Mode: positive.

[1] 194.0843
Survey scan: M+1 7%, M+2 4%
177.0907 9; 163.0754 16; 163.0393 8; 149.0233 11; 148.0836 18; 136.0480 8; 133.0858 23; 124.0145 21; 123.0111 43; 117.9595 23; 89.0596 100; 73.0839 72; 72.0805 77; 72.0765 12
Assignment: Ion formula probably C7H16NO3S+. (p = 0.73). Retention time: 5.8 min. CE 40.
Peak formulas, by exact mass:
  72.0805 = C4H10N+
  89.0596 = C4H9O2+
  123.0111 = C3H7O3S+ loss of C4H9N
  133.0858 = C6H13O3+ loss of CH3NS

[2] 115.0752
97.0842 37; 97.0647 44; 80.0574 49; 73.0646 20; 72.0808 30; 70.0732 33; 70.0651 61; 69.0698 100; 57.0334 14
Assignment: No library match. No formula scored well. Mass differences fit H2O to 97.0647, CH2O2 to 69.0698. Fragments with one fitting formula: 97.0647 C6H9O+, 73.0646 C4H9O+, 70.0651 C4H8N+, 69.0698 C5H9+, 57.0334 C3H5O+. Possible markers: 70.0651 (proline immonium). The spectrum may be mixed. Retention time: 5.7 min. CE 40.

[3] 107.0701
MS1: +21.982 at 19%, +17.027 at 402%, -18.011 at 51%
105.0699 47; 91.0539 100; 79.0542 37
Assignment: Likely formula C4H10O3 ([M+H]+, ion C4H11O3+). Much of the strong signal is not assigned to this ion. Retention time: 5.8 min. CE 40.

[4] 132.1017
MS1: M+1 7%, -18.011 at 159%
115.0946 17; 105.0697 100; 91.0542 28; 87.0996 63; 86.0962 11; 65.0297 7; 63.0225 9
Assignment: Likely formula C6H13NO2 ([M+H]+, ion C6H14NO2+). Much of the strong signal is not assigned to this ion. Retention time: 5.8 min. CE 40.

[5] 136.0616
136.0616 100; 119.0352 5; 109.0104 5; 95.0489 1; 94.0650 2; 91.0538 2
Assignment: The ion is C5H6N5+. The spectrum may be mixed. Retention time: 5.8 min. CE 40.

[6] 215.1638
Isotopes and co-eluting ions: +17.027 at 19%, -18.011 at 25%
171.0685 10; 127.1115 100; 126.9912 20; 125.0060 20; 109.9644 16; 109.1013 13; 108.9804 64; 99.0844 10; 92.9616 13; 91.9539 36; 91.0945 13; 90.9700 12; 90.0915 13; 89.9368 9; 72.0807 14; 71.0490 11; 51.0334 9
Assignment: Ion formula probably C12H23O3+. This spectrum alone may not be enough to confirm it. Retention time: 5.7 min. CE 40.

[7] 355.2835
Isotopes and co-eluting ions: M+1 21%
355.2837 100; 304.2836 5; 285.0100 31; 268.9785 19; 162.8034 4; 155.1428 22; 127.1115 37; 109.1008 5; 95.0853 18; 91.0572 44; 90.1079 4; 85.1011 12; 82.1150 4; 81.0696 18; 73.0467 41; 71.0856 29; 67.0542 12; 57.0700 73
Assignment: The ion is C21H39O4+. (p = 0.98). Retention time: 5.7 min. CE 40.
Peak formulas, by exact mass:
  57.0700 = C4H9+
  67.0542 = C5H7+
  71.0856 = C5H11+
  81.0696 = C6H9+
  85.1011 = C6H13+
  95.0853 = C7H11+
  109.1008 = C8H13+
  127.1115 = C8H15O+
  155.1428 = C10H19O+
  355.2837 = C21H39O4+ precursor

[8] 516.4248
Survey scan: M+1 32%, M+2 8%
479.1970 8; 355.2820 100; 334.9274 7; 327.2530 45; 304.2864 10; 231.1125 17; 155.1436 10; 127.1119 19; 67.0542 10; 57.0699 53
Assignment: The ion is C29H58NO6+. (p = 1.00). Retention time: 5.8 min. CE 40.
Peak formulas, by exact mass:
  57.0699 = C4H9+
  67.0542 = C5H7+
  127.1119 = C8H15O+
  155.1436 = C10H19O+
  327.2530 = C19H35O4+

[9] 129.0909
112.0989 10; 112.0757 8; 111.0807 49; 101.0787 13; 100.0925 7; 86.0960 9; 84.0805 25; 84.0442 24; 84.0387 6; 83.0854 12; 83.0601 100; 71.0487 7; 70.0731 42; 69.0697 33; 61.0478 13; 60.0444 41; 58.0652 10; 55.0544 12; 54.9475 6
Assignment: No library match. No formula scored well. Mass differences fit H2O to 111.0807, C2H4O2 to 69.0697. Fragments with one fitting formula: 111.0807 C7H11O+, 84.0805 C5H10N+, 84.0442 C4H6NO+, 83.0854 C6H11+, 83.0601 C4H7N2+, 71.0487 C4H7O+, 69.0697 C5H9+, 60.0444 C2H6NO+, 58.0652 C3H8N+, 55.0544 C4H7+. Possible markers: 84.0805 (lysine or pipecolate immonium), 84.0442 (glutamate or glutamine fragment). The spectrum may be mixed. Retention time: 5.8 min. CE 40.

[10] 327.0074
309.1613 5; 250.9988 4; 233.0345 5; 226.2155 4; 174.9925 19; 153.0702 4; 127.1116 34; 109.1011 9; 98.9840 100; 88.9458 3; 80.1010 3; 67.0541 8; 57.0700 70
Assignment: Ion formula probably C9H19Cl3O4P+. (p = 0.62) The spectrum may be mixed. Retention time: 5.7 min. CE 40.
Peak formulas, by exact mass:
  57.0700 = C4H9+
  67.0541 = C5H7+
  109.1011 = C8H13+
  127.1116 = C8H15O+

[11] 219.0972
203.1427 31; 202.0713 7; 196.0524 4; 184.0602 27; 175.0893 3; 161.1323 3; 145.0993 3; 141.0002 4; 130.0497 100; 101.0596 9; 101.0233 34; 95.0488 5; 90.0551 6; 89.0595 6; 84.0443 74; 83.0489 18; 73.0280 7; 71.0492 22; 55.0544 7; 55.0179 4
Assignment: Likely formula C8H14N2O5 ([M+H]+, ion C8H15N2O5+). (p = 0.90) The spectrum may be mixed. Retention time: 5.8 min. CE 40.
Peak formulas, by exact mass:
  55.0544 = C4H7+
  71.0492 = C4H7O+
  73.0280 = C3H5O2+
  83.0489 = C5H7O+
  84.0443 = C4H6NO+
  89.0595 = C4H9O2+
  90.0551 = C3H8NO2+
  95.0488 = C6H7O+
  101.0233 = C4H5O3+
  101.0596 = C5H9O2+
  130.0497 = C5H8NO3+ loss of C3H7NO2
  184.0602 = C8H10NO4+ loss of H2O + NH3
  202.0713 = C8H12NO5+ loss of NH3
Ranked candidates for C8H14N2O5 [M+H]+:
  N-lactoylglutamine, CC(O)C(=O)NC(CCC(N)=O)C(=O)O 0.49
  other 0.51

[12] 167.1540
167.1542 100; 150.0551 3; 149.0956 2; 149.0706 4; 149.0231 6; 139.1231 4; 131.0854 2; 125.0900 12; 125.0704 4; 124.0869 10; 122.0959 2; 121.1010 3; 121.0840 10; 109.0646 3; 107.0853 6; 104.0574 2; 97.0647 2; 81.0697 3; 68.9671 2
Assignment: Ion formula probably C10H19N2+. A better scan would help confirm this. The spectrum may be mixed. Retention time: 5.8 min. CE 40.

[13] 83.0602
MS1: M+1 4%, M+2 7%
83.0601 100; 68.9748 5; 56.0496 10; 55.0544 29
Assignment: Likely formula C4H6N2 ([M+H]+, ion C4H7N2+). Retention time: 5.7 min. CE 40.

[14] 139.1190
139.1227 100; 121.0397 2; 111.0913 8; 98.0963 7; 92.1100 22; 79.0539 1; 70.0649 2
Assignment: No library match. No formula scored well. The spectrum may be mixed. Retention time: 5.7 min. CE 40.

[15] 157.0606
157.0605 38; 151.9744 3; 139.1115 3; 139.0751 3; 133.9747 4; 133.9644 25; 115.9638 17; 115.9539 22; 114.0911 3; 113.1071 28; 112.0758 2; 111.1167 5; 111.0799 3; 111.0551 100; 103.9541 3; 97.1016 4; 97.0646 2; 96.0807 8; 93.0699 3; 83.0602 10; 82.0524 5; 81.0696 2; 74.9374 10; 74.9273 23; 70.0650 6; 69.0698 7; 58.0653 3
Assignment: Tentatively O=C(O)C(O)Cc1c[nH]cn1 or a related isomer (C6H8N2O3, [M+H]+). The spectrum may be mixed. Retention time: 5.8 min. CE 40.

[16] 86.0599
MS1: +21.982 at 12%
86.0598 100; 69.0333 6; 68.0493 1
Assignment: Tentatively 2-Pyrrolidinone, OC1=NCCC1 or a related isomer (C4H7NO, [M+H]+). (p = 0.67). Retention time: 5.7 min. CE 40.
Peak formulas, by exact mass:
  68.0493 = C4H6N+ loss of H2O
  69.0333 = C4H5O+ loss of NH3
  86.0598 = C4H8NO+ precursor
Ranked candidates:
  2-Pyrrolidinone, OC1=NCCC1 as [M+H]+ 0.33
  gamma-Aminobutyric acid, NCCCC(=O)O as [M+H-H2O]+ 0.05
  other 0.62

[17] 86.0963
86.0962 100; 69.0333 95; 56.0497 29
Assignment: The ion is C5H12N+. A better scan would help confirm this. The spectrum may be mixed. Retention time: 5.7 min. CE 40.

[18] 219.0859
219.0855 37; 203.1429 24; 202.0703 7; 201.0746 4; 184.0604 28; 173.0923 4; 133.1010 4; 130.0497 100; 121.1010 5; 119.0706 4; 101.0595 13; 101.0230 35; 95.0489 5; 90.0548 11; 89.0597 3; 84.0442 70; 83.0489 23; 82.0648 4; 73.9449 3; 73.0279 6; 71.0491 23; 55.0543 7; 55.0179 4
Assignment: The ion is C9H15O6+. This ion alone may not settle the call. The spectrum may be mixed. Retention time: 5.8 min. CE 40.

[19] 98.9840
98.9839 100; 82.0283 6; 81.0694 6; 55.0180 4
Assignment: Ion formula probably C2H4KO2+. May be an in-source fragment. The spectrum may be mixed. Retention time: 5.8 min. CE 40.

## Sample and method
Instrument: Thermo Q Exactive HF-X Orbitrap
Run type: pooled QC
Method: data-dependent MS/MS, positive mode
Run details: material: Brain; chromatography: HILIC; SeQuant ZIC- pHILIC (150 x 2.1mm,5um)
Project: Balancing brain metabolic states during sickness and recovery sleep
